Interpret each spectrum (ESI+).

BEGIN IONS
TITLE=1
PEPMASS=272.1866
160.0637 100
114.0548 77 C5H8NO2+
226.1809 60 C13H24NO2+ loss of CH2O2
142.0517 54
272.1891 41 C14H26NO4+ precursor
95.0857 26 C7H11+
227.1862 24
84.0813 24 C5H10N+
86.0601 21 C4H8NO+
208.1694 18 C13H22NO+ loss of CH2O2 + H2O
END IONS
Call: C14H26NO4+; most likely C14H25NO4 as [M+H]+. No structure assigned. Likely class: Carboxylic acids and derivatives. Confidence 0.77. Elutes at 167 s.

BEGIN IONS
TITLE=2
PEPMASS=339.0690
162.0228 100 C5H8NO3S+
176.0360 83 C9H6NO3+
120.9968 58 C3H5O3S+
283.0434 31 C8H15N2O5S2+ loss of C3H4O
337.1115 28
178.0556 27 C9H10N2S+•
164.0386 27 C5H10NO3S+
122.0292 25
293.0654 25 C10H17N2O4S2+ loss of CH2O2
177.0406 23
END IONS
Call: C11H19N2O6S2+; most likely C11H18N2O6S2 as [M+H]+. No structure assigned. Likely class: Carboxylic acids and derivatives. A better scan would help confirm this. Confidence 0.92. Elutes at 160 s.
Candidates for C11H18N2O6S2 [M+H]+, with the chance of each: CCC(=O)NC(CSSCC(NC(C)=O)C(=O)O)C(=O)O (in silico), p=0.22; not listed, p=0.78

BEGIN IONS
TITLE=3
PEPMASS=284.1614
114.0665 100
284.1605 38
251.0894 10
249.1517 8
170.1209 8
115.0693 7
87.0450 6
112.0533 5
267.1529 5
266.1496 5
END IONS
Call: Tentative formulas, best first: C13H22N3O4+ (44% of fragment height). The first would be C13H21N3O4 as [M+H]+. If C13H22N3O4+: assigned ions: 266.1496 C13H20N3O3+, 114.0665 C4H8N3O+, 87.0450 C4H7O2+. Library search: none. Elutes at 165 s.

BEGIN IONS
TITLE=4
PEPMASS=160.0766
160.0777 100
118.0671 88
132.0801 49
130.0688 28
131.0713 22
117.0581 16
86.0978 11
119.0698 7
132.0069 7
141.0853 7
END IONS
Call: Composition C10H10NO+; not identified further. May be an in-source fragment. Elutes at 175 s.

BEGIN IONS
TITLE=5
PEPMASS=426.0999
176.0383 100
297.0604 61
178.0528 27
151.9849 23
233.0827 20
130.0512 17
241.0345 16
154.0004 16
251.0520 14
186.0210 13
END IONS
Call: By mass alone: 130.0512 C5H8NO3+. Formula: undetermined. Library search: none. Elutes at 145 s.

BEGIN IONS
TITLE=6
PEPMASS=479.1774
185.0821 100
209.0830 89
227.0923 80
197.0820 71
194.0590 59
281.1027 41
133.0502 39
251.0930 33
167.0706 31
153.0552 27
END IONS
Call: Formula: undetermined. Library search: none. Elutes at 162 s.

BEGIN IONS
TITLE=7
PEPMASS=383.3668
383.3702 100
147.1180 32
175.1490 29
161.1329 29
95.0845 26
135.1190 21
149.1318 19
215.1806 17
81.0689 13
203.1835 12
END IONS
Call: Best ion formula, uncertain: C28H47+. A better scan would help confirm this. Elutes at 461 s.

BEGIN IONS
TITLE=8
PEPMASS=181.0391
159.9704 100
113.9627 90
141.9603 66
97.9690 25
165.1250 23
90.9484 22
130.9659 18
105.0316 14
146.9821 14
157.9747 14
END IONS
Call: Likely inorganic or metal-containing ion. Confidence 0.80. Elutes at 139 s.

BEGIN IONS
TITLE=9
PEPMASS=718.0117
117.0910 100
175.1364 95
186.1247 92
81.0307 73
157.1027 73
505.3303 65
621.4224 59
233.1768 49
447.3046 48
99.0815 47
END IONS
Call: By mass alone: 157.1027 C12H13+, 99.0815 C6H11O+. Formula: undetermined. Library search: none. Elutes at 487 s.

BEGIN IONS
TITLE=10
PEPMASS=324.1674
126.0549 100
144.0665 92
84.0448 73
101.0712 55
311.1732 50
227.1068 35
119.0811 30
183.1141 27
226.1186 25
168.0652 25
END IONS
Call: By mass alone: 144.0665 C6H10NO3+, 119.0811 C4H11N2O2+, 101.0712 C4H9N2O+, 84.0448 C4H6NO+. Often a marker: 84.0448 (glutamate or glutamine fragment); isomers are possible. Tentative formulas, best first: C14H22N5O4+ (79% of fragment height). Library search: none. Elutes at 152 s.

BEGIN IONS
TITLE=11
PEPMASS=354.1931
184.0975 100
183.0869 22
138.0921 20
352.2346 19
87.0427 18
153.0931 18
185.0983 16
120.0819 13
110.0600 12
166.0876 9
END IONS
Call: By mass alone: 138.0921 C8H12NO+, 120.0819 C8H10N+. Formula: undetermined. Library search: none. Elutes at 189 s.

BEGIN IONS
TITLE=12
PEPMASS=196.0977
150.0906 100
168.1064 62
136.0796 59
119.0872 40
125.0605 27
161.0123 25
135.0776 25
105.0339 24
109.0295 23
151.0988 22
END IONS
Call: C10H14NO3+; most likely C10H13NO3 as [M+H]+. No structure assigned. Much of the strong signal is not assigned to this ion. Elutes at 182 s.

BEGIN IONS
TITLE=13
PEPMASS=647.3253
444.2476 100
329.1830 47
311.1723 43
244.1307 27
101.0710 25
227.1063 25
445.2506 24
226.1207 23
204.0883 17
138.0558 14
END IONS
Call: Neutral losses: C8H13NO5 to 444.2476. By mass alone: 138.0558 C7H8NO2+, 101.0710 C4H9N2O+. Formula: undetermined. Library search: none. Elutes at 151 s.

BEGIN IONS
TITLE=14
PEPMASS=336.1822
176.0717 100 C10H10NO2+
130.0668 73
222.0801 33
135.1169 19 C10H15+
296.1619 15 C16H24O5+•
177.0724 14
81.0698 14 C6H9+
139.0773 13
85.0279 12 C4H5O2+
290.1793 11
END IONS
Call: Best ion formula, uncertain: C18H26NO5+. Confidence 0.80. Elutes at 196 s.

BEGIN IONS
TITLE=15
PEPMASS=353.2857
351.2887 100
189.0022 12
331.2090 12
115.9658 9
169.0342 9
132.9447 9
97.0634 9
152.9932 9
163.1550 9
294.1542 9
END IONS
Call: By mass alone: 163.1550 C6H19N4O+. Formula: undetermined. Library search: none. Elutes at 434 s.

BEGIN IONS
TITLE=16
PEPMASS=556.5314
538.5203 100 C34H68NO3+ loss of H2O
266.2837 34 C18H36N+
539.5229 23
284.2985 18
227.2044 8
520.5065 7
540.5285 6
254.2835 6
556.5331 5 C34H70NO4+ precursor
223.0921 5
END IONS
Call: Tentatively the lipid Cer 34:0;O3 (C34H69NO4, [M+H]+). A better scan would help confirm this. Confidence 0.54. Elutes at 582 s.

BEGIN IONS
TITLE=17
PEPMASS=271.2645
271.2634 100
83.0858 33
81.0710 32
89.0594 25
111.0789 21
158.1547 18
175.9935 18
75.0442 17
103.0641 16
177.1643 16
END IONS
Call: C17H35O2+; most likely C17H34O2 as [M+H]+. No structure assigned. Elutes at 452 s.

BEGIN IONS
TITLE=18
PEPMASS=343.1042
181.0504 100 C9H9O4+
137.0607 29 C8H9O2+
163.0751 15 C10H11O2+
341.2072 11
182.0538 9
325.0942 9 C15H17O8+ loss of H2O
105.0318 8
85.0290 7 C4H5O2+
185.1670 6
140.0465 6
END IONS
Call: Tentatively COc1cc(C(=O)OCC2OC(O)C(O)C(O)C2O)cc(OC)c1O or a related isomer (C15H20O10, [M+H-H2O]+). Confidence 0.51. Elutes at 172 s.
Candidates for C15H20O10 [M+H-H2O]+, with the chance of each: COc1cc(C(=O)OCC2OC(O)C(O)C(O)C2O)cc(OC)c1O, p=0.31; Benzoic acid + 1O, 2MeO, O-Hex, COc1cc(C(=O)OC2OC(CO)C(O)C(O)C2O)cc(OC)c1O, p=0.09; Glucosyringic acid, COc1cc(C(=O)O)cc(OC)c1OC1OC(CO)C(O)C(O)C1O, p=0.07; COc1cc(C(=O)OC2C(O)OC(CO)C(O)C2O)cc(OC)c1O, p=0.03; not listed, p=0.50

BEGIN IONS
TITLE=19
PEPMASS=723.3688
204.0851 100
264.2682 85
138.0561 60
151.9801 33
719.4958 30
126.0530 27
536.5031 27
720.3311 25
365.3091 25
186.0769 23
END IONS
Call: By mass alone: 138.0561 C7H8NO2+. Formula: undetermined. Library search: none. Elutes at 455 s.

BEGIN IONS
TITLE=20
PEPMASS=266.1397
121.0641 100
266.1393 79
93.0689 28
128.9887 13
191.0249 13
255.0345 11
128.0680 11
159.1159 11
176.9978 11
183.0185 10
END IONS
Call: Composition C14H20NO4+; not identified further. A better scan would help confirm this. Elutes at 118 s.

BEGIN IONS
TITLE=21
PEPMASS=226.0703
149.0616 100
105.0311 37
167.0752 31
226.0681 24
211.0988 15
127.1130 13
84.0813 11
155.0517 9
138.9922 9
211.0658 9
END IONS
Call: Best ion formula, uncertain: C8H13NNaO5+. This ion alone may not settle the call. Much of the strong signal is not assigned to this ion. Elutes at 48 s.

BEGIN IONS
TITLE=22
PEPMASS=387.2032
207.1397 100 C13H19O2+
95.0857 55 C7H11+
123.0810 37 C8H11O+
385.2353 34
149.0994 30
85.0651 25 C5H9O+
208.1405 22
121.0673 19
189.1293 18 C13H17O+
161.1347 18
END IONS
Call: C19H31O8+; most likely C19H30O8 as [M+H]+. No structure assigned. Confidence 0.78. Elutes at 166 s.
Candidates for C19H30O8 [M+H]+, with the chance of each: Citroside A, CC(=O)C=C=C1C(C)(C)CC(O)CC1(C)OC1OC(CO)C(O)C(O)C1O, p=0.12; CC1=CC(=O)CC(C)(C)C1=CC(O)C(C)OC1OC(CO)C(O)C(O)C1O, p=0.09; Macarangioside D, CC(C=CC1C(CO)=CC(=O)CC1(C)C)OC1OC(CO)C(O)C(O)C1O, p=0.09; not listed, p=0.70

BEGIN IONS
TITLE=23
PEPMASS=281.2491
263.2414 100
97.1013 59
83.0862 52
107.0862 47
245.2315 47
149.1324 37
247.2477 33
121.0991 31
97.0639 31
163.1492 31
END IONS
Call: Composition C18H33O2+; not identified further. Elutes at 552 s.

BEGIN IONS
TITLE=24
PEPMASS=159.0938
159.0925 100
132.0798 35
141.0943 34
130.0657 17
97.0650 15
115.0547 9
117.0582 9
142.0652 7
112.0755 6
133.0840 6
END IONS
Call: By mass alone: 130.0657 C9H8N+, 115.0547 C9H7+. Often a marker: 130.0657 (indole methylene); isomers are possible. Formula: undetermined. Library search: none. Elutes at 151 s.

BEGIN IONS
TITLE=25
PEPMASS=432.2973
432.2955 100 C22H42NO7+ precursor
146.0816 58 C6H12NO3+
128.0710 33 C6H10NO2+
318.1953 28
121.0647 14 C8H9O+
87.0449 10 C4H7O2+
147.0788 9
430.2999 8
430.2386 8
311.2207 8
END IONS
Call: Best ion formula, uncertain: C22H42NO7+. Confidence 0.55. Elutes at 190 s.

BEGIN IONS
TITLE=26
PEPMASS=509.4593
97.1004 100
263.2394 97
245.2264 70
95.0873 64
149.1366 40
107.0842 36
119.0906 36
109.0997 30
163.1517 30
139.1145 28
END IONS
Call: Best ion formula, uncertain: C32H61O4+. Elutes at 543 s.

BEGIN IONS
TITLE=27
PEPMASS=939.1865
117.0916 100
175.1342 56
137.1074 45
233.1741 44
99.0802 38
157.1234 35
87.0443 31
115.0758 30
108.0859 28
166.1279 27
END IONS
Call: By mass alone: 157.1234 C9H17O2+, 137.1074 C8H13N2+, 87.0443 C4H7O2+. Formula: undetermined. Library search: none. Elutes at 589 s.

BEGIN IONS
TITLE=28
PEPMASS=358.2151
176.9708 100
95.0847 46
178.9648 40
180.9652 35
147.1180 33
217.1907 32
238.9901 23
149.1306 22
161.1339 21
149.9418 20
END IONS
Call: By mass alone: 161.1339 C12H17+, 147.1180 C11H15+. Formula: undetermined. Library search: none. Elutes at 479 s.

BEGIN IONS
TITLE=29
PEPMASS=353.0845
176.0386 100 C6H10NO3S+
269.1901 27
251.1791 22
154.0004 21 C3H8NO2S2+
297.0579 21 C9H17N2O5S2+ loss of C3H4O
233.1622 18
120.9955 16 C3H5O3S+
178.0527 14
130.0312 14
87.0457 13
END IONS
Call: Best ion formula, uncertain: C12H21N2O6S2+. Confidence 0.58. Elutes at 166 s.
Candidates for C12H20N2O6S2 [M+H]+, with the chance of each: COC(=O)C(CSSCC(NC(C)=O)C(=O)OC)NC(C)=O, p=0.50; not listed, p=0.50

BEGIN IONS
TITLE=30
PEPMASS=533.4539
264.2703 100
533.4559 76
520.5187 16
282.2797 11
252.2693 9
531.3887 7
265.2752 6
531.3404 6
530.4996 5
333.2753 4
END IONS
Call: Best ion formula, uncertain: C32H62NaO4+. This ion alone may not settle the call. Much of the strong signal is not assigned to this ion. Elutes at 589 s.

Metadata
Organism: Homo sapiens
Mass spectrometer: maXis
Treatment: antibiotic use: <1 week
Material: stool
Extract: 90% ethanol
Clinical group: rotavirus vaccine responder
Cesarean delivery: No
Dataset: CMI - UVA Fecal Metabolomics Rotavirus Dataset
